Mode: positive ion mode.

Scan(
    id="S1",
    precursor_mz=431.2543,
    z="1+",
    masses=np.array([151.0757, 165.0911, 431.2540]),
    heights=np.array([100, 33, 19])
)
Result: Tentative composition C24H35N2O5+. This scan alone may not settle the call. Estimated probability 0.85. RT 447 s.
Assigned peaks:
- 151.0757 C9H11O2+
- 165.0911 C10H13O2+
- 431.2540 precursor

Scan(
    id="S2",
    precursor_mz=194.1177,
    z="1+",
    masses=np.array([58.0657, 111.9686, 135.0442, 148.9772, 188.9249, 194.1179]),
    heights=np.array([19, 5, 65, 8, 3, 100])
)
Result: Tentatively (4-carboxyphenyl)methyl-trimethylazanium, C[N+](C)(C)Cc1ccc(C(=O)O)cc1 (C11H16NO2, [M]+). Estimated probability 0.57. RT 448 s.
Assigned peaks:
- 58.0657 C3H8N+
- 135.0442 C8H7O2+ (C3H9N lost)
- 194.1179 precursor
Ranked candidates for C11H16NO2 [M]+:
- (4-carboxyphenyl)methyl-trimethylazanium, C[N+](C)(C)Cc1ccc(C(=O)O)cc1, p=57%
- (3-carboxyphenyl)methyl-trimethylazanium, C[N+](C)(C)Cc1cccc(C(=O)O)c1, p=6%
- none of these, p=37%

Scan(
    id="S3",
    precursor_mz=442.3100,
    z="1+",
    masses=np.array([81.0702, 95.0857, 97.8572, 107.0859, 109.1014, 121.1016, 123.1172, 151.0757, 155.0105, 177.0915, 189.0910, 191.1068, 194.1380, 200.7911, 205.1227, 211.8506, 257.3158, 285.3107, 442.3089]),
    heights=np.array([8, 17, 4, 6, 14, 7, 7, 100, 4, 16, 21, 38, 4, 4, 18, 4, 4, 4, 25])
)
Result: Tentative composition C23H44N3O3S+. Another ion of the same compound would help confirm this. Estimated probability 0.56. RT 450 s.
Assigned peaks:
- 81.0702 C6H9+
- 95.0857 C7H11+
- 107.0859 C8H11+
- 109.1014 C8H13+
- 121.1016 C9H13+
- 123.1172 C9H15+
- 151.0757 C9H11O2+
- 177.0915 C11H13O2+
- 189.0910 C12H13O2+
- 191.1068 C12H15O2+
- 205.1227 C13H17O2+
- 442.3089 precursor

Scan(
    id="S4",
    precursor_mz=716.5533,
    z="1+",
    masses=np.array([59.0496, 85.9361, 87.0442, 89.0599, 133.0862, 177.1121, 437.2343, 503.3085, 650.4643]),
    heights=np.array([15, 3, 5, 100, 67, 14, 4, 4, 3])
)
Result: Ion C36H78NO12+, likely [M+NH4]+ of C36H74O12; structure open. Class: Organooxygen compounds. Estimated probability 0.75. RT 452 s.
Assigned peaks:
- 59.0496 C3H7O+
- 87.0442 C4H7O2+
- 89.0599 C4H9O2+
- 133.0862 C6H13O3+
- 177.1121 C8H17O4+
Ranked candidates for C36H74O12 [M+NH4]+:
- CCCCCCCCCCCCCCOCCOCCOCCOCCOCCOCCOCCOCCOCCOCCOCCO, p=46%
- none of these, p=54%

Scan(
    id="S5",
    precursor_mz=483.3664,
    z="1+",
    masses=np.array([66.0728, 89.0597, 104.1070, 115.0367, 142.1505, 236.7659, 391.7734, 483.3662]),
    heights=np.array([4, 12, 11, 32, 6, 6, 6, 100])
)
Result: Ion C26H52NaO6+, likely [M+Na]+ of C26H52O6; structure open. This scan alone may not settle the call. Estimated probability 0.76. RT 454 s.
Assigned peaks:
- 115.0367 C3H8NaO3+
- 483.3662 precursor

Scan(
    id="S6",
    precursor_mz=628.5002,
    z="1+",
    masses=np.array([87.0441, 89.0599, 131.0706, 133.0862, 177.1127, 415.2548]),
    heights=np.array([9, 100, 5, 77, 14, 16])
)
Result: [M+NH4]+ of C32H66O10; a weak lead is CCCCCCCCCCCCCCOCCOCCOCCOCCOCCOCCOCCOCCOCCO or something close to it. Class: Organooxygen compounds. Estimated probability 0.66. RT 454 s.
Assigned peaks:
- 87.0441 C4H7O2+
- 89.0599 C4H9O2+
- 131.0706 C6H11O3+
- 133.0862 C6H13O3+
- 177.1127 C8H17O4+
- 415.2548 C18H39O10+
Ranked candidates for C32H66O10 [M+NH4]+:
- CCCCCCCCCCCCCCOCCOCCOCCOCCOCCOCCOCCOCCOCCO, p=66%
- none of these, p=34%

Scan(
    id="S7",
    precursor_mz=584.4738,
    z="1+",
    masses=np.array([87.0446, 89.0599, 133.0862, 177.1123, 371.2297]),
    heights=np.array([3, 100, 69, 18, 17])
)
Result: [M+NH4]+ of C30H62O9; a weak lead is CCCCCCCCCCCCCCOCCOCCOCCOCCOCCOCCOCCOCCO or something close to it. Estimated probability 0.60. RT 456 s.
Assigned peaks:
- 89.0599 C4H9O2+
- 133.0862 C6H13O3+
- 177.1123 C8H17O4+
- 371.2297 C16H35O9+
Ranked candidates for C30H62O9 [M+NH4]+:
- CCCCCCCCCCCCCCOCCOCCOCCOCCOCCOCCOCCOCCO, p=60%
- none of these, p=40%

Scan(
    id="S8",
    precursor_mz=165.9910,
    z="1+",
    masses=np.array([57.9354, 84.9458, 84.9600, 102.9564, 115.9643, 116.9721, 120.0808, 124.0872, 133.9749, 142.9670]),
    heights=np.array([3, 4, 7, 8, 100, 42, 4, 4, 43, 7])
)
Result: Likely inorganic or metal-containing ion. Estimated probability 0.80. RT 456 s.

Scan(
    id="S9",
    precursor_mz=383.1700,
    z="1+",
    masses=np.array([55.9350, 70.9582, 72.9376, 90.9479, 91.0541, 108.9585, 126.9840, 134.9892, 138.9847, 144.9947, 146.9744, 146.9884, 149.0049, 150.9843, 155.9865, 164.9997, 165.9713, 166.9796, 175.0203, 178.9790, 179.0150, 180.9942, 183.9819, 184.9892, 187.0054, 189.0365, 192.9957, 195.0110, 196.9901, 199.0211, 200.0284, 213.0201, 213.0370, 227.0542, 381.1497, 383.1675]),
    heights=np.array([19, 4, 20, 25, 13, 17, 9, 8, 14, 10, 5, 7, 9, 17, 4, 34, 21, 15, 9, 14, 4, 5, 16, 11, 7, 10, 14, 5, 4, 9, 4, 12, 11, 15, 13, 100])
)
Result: Likely iron adduct ion: FeC13H33N3O6+. This scan alone may not settle the call. Estimated probability 0.80. RT 456 s.

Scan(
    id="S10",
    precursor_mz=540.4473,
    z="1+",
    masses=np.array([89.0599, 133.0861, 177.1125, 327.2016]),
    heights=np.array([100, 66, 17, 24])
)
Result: [M+NH4]+ of C28H58O8; a weak lead is CCCCCCCCCCCCCCOCCOCCOCCOCCOCCOCCOCCO or something close to it. Estimated probability 0.60. RT 458 s.
Assigned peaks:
- 327.2016 C14H31O8+
Ranked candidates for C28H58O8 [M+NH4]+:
- CCCCCCCCCCCCCCOCCOCCOCCOCCOCCOCCOCCO, p=60%
- none of these, p=40%

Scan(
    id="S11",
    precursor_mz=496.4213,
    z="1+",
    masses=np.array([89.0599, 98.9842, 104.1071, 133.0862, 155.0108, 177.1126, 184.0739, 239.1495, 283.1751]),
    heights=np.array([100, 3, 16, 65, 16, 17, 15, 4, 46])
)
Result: Ion C26H58NO7+, likely [M+NH4]+ of C26H54O7; structure open. Estimated probability 0.89. RT 459 s.
Assigned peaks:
- 283.1751 C12H27O7+
Ranked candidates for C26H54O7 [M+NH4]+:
- 3,6,9,12,15,18-Hexaoxadotriacontan-1-ol, CCCCCCCCCCCCCCOCCOCCOCCOCCOCCOCCO, p=30%
- CCCCCCCCCCCCC(C)OCCOCCOCCOCCOCCOCCO (in silico), p=7%
- none of these, p=63%

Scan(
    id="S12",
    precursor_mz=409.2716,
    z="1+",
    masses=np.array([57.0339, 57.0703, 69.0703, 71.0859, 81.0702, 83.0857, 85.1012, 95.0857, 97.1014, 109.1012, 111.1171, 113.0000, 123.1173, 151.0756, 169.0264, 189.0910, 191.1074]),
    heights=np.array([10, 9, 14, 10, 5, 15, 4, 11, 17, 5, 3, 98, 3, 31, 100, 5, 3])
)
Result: Ion C20H42O6P+, likely [M+H]+ of C20H41O6P; structure open. Estimated probability 0.89. RT 460 s.
Assigned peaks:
- 57.0339 C3H5O+
- 57.0703 C4H9+
- 69.0703 C5H9+
- 71.0859 C5H11+
- 81.0702 C6H9+
- 83.0857 C6H11+
- 95.0857 C7H11+
- 97.1014 C7H13+
- 109.1012 C8H13+
- 113.0000 CH6O4P+
- 151.0756 C9H11O2+
- 169.0264 C4H10O5P+
- 189.0910 C12H13O2+
Ranked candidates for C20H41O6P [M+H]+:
- CCCCCCCCCCCCCCCC1OCC(COP(=O)(O)OC)O1 (in silico), p=19%
- none of these, p=81%

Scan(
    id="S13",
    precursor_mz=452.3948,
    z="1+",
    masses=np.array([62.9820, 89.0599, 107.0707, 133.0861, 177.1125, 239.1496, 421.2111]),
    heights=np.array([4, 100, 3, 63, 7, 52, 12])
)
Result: [M+NH4]+ of C24H50O6; probably CCCCCCCCCCCCCCOCCOCCOCCOCCOCCO or a near isomer. Estimated probability 0.74. RT 460 s.
Assigned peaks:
- 239.1496 C10H23O6+
Ranked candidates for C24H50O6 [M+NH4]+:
- CCCCCCCCCCCCCCOCCOCCOCCOCCOCCO, p=74%
- none of these, p=26%

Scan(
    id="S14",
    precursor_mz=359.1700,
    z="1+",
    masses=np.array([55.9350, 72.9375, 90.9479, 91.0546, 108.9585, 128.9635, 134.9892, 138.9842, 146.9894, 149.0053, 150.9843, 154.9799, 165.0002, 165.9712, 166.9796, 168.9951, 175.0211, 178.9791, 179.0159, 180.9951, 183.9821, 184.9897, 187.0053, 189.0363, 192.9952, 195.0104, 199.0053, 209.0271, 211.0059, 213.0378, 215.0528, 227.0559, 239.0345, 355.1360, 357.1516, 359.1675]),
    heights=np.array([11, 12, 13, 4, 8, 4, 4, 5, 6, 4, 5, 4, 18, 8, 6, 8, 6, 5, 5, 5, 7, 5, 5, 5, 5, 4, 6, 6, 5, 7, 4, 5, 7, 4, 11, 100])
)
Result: Likely iron adduct ion: FeC17H35O2S+. Estimated probability 0.81. RT 461 s.

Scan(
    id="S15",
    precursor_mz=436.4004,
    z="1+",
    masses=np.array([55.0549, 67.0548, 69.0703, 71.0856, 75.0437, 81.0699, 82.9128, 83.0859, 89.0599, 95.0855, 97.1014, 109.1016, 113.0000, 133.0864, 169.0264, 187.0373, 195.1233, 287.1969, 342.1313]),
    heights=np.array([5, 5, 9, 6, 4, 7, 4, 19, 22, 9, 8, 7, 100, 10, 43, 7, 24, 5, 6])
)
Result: Composition C24H54NO5+; not identified further. Much of the strong signal is not assigned to this ion. RT 463 s.

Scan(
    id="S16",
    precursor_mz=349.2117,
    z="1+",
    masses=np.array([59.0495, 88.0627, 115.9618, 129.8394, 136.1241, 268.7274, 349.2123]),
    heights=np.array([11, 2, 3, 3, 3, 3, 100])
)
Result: Tentative composition C19H29N2O4+. Estimated probability 0.62. RT 464 s.
Assigned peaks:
- 59.0495 C3H7O+
- 349.2123 precursor

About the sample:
Sample origin: Mus musculus
Mass spectrometer: Q Exactive
Preparation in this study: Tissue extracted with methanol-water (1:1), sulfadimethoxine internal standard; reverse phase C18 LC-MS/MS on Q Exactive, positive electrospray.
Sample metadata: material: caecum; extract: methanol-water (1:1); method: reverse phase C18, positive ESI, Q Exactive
Project: ABX 3D Mouse Plates 1-16
Accession: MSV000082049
